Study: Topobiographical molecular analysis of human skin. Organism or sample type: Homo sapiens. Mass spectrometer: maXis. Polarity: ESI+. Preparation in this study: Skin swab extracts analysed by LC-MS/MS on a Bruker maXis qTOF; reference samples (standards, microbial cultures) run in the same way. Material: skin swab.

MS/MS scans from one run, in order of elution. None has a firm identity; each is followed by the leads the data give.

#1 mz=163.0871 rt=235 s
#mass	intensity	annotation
100.1216	3.9
105.0337	100.0	C7H5O+ (C2H6N2 lost)
106.0382	15.9
135.0456	3.4
145.0156	3.4
147.0773	3.6
151.0146	3.8
Result: Tentative composition C9H11N2O+.

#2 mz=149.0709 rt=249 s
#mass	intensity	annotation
105.0343	100.0	C7H5O+ (CH4N2 lost)
106.0344	19.8
121.1017	19.0
128.0188	12.9
131.0527	19.0
Result: Tentative composition C8H9N2O+.
Candidates for C8H8N2O [M+H]+, with the chance of each: 2-hydrazinylidene-1-phenylethanone, NN=CC(=O)c1ccccc1 (0.15); other (0.85)

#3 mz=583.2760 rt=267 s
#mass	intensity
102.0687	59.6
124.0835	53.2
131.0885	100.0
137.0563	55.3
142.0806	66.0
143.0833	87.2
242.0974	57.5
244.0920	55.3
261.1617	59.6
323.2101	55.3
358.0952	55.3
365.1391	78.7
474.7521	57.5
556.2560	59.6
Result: Tentative composition C38H40NaO4+. This ion alone may not settle the call.

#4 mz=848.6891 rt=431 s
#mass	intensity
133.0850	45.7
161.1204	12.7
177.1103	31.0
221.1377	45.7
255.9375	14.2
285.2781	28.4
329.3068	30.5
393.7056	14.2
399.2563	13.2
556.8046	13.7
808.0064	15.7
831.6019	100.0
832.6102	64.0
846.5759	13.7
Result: Tentative composition C46H94N3O10+. This ion alone may not settle the call.
